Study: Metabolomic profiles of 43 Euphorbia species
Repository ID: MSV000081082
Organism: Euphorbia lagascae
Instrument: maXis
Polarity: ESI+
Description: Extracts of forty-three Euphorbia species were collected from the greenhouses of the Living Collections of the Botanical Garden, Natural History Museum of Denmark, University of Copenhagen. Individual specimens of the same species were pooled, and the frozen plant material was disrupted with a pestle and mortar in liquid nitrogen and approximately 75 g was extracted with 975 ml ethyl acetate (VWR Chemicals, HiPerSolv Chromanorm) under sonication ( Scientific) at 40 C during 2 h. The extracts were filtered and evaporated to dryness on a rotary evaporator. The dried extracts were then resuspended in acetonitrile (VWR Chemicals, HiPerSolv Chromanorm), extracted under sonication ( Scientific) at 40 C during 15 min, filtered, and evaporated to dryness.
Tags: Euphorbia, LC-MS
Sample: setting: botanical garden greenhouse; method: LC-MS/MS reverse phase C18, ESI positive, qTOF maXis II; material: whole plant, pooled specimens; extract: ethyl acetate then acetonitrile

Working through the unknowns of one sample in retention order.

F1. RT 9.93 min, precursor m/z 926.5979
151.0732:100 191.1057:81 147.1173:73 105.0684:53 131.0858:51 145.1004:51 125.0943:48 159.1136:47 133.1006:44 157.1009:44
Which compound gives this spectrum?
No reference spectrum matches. Formula: undetermined. Small ions: 145.1004 C11H13+, 105.0684 C8H9+.

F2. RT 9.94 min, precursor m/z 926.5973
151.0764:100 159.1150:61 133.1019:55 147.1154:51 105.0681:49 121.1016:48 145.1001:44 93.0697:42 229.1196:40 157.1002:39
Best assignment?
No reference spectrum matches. Formula: undetermined. Small ions: 159.1150 C12H15+, 157.1002 C12H13+, 145.1001 C11H13+, 93.0697 C7H9+.

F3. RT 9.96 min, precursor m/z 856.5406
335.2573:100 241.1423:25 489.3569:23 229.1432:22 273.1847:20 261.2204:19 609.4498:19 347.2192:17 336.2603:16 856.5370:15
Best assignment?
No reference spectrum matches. Formula: undetermined.

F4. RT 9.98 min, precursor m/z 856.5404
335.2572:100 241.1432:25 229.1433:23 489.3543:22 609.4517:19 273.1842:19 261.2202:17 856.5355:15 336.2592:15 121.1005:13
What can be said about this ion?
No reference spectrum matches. Formula: undetermined.

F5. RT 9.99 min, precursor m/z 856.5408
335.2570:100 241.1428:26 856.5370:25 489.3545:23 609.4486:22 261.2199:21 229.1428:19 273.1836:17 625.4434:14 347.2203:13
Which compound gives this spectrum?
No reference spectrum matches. Formula: undetermined.

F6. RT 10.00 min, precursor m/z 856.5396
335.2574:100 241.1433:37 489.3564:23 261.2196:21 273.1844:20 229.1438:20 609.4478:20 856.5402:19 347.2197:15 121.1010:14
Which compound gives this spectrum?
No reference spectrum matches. Formula: undetermined.

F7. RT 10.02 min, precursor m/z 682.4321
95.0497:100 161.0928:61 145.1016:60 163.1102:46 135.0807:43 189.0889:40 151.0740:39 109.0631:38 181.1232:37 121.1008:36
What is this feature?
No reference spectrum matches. Formula: undetermined.

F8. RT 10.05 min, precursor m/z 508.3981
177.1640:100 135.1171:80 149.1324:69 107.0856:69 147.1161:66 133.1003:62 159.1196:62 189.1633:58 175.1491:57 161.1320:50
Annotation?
Likely formula C30H50O5 ([M+NH4]+, ion C30H54NO5+).

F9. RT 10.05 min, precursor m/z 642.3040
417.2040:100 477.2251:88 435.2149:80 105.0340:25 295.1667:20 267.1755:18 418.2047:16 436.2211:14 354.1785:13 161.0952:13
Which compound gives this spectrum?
Likely formula C38H40O8 ([M+NH4]+, ion C38H44NO8+). Class: Prenol lipids. (p = 0.84).
Peak formulas, by exact mass: m/z 477.2251 C29H33O6+ | m/z 435.2149 C27H31O5+ | m/z 417.2040 C27H29O4+ | m/z 354.1785 C22H26O4+• | m/z 295.1667 C20H23O2+ | m/z 161.0952 C11H13O+

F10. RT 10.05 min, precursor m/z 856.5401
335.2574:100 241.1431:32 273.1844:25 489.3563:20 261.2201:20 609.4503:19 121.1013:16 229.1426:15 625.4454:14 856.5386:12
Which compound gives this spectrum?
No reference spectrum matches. Formula: undetermined.

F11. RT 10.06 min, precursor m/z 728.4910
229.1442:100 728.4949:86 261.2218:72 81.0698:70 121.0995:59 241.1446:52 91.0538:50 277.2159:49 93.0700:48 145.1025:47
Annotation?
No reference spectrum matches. Formula: undetermined. Small ions: 93.0700 C7H9+, 91.0538 C7H7+, 81.0698 C6H9+. Often a marker: 91.0538 (benzyl or tropylium); isomers are possible.

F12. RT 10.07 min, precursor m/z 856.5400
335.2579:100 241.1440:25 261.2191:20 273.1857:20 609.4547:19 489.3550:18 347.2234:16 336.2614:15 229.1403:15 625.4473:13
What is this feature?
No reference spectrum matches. Formula: undetermined.

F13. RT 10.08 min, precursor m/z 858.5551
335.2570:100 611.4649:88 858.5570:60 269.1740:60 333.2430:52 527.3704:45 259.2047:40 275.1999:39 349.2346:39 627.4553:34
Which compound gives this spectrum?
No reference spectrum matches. Formula: undetermined.

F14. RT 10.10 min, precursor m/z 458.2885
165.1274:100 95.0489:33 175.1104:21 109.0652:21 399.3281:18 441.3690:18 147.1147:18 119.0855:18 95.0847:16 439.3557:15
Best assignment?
Ion formula C27H40NO5+; adduct and structure open. A better scan would help confirm this.

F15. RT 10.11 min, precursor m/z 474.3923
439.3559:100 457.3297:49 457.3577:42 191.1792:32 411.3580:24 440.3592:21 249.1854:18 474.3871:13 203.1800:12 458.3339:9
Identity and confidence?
Tentative composition C30H52NO3+. This ion alone may not settle the call.

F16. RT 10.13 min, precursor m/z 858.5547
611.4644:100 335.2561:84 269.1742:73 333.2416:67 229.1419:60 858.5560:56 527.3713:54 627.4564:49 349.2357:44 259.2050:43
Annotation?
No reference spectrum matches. Formula: undetermined.

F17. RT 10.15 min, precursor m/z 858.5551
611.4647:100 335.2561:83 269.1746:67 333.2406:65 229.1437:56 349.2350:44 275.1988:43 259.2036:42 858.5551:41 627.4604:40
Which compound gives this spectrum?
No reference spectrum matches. Formula: undetermined.

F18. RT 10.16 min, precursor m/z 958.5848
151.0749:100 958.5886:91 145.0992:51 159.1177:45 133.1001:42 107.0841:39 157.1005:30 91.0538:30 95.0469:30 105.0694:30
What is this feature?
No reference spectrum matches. Formula: undetermined. Small ions: 157.1005 C12H13+, 151.0749 C9H11O2+, 145.0992 C11H13+, 107.0841 C8H11+, 105.0694 C8H9+, 91.0538 C7H7+. Often a marker: 91.0538 (benzyl or tropylium); isomers are possible.

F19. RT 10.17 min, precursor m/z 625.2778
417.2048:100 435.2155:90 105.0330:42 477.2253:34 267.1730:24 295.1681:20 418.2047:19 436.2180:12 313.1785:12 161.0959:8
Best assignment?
Likely formula C38H40O8 ([M+H]+, ion C38H41O8+). Class: Prenol lipids. (p = 0.83).
Peak formulas, by exact mass: m/z 477.2253 C29H33O6+ | m/z 435.2155 C27H31O5+ | m/z 417.2048 C27H29O4+ | m/z 313.1785 C20H25O3+ | m/z 295.1681 C20H23O2+ | m/z 267.1730 C19H23O+ | m/z 105.0330 C7H5O+

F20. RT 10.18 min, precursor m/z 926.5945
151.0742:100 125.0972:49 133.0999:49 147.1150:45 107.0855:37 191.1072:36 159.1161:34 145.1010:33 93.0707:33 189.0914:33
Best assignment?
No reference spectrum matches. Formula: undetermined. Small ions: 159.1161 C12H15+, 145.1010 C11H13+, 107.0855 C8H11+.

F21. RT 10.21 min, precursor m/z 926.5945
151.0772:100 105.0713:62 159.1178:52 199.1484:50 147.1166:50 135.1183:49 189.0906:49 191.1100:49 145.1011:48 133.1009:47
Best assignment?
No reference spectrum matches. Formula: undetermined.

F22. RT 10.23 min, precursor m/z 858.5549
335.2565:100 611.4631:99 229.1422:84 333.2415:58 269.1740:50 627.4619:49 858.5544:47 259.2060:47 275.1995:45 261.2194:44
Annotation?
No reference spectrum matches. Formula: undetermined.

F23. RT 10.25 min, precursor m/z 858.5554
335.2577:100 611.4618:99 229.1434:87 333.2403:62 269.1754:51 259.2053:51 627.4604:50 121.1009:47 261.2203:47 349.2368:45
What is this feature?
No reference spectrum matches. Formula: undetermined.

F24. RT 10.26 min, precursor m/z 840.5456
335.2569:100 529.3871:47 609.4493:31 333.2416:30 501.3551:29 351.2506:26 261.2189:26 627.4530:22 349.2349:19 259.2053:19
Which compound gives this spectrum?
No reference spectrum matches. Formula: undetermined.

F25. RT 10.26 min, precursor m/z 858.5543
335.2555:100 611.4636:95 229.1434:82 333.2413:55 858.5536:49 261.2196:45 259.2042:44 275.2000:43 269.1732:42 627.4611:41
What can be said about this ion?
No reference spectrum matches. Formula: undetermined.

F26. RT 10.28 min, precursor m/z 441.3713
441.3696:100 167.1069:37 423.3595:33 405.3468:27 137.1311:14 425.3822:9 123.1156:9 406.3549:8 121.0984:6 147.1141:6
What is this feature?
Ion formula C30H49O2+; adduct and structure open.

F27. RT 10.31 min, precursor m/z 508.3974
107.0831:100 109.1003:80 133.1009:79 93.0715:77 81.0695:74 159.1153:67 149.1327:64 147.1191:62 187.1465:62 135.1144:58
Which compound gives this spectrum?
Ion formula C30H54NO5+; adduct and structure open. A better scan would help confirm this.

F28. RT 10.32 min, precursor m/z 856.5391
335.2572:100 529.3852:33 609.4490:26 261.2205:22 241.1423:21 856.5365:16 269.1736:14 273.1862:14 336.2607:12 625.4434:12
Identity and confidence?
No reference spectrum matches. Formula: undetermined.

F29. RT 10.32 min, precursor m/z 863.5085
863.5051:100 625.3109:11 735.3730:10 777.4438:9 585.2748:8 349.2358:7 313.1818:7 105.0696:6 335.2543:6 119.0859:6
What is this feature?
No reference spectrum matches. Formula: undetermined. Small ions: 105.0696 C8H9+.

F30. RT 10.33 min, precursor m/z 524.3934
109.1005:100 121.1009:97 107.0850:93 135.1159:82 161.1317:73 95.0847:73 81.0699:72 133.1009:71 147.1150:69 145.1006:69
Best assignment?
Likely formula C30H50O6 ([M+NH4]+, ion C30H54NO6+). (p = 0.75).
Peak formulas, by exact mass: m/z 145.1006 C11H13+ | m/z 109.1005 C8H13+ | m/z 107.0850 C8H11+ | m/z 95.0847 C7H11+ | m/z 81.0699 C6H9+

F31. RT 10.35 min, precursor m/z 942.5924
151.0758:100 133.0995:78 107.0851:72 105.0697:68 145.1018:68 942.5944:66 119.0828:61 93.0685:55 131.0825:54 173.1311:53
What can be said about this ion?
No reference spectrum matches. Formula: undetermined. Small ions: 173.1311 C13H17+, 107.0851 C8H11+, 105.0697 C8H9+, 93.0685 C7H9+.

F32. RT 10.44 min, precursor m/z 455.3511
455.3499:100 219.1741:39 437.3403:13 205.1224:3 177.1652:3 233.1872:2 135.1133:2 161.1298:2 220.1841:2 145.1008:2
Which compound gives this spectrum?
Ion formula C30H47O3+; adduct and structure open.

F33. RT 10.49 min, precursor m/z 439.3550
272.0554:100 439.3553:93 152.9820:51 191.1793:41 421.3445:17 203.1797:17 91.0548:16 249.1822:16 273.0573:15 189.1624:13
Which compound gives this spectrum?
Ion formula C30H47O2+; adduct and structure open.

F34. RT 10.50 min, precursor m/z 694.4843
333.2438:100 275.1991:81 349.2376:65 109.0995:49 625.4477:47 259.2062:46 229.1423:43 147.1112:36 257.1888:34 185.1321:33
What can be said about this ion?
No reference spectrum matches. Formula: undetermined. Small ions: 109.0995 C8H13+.
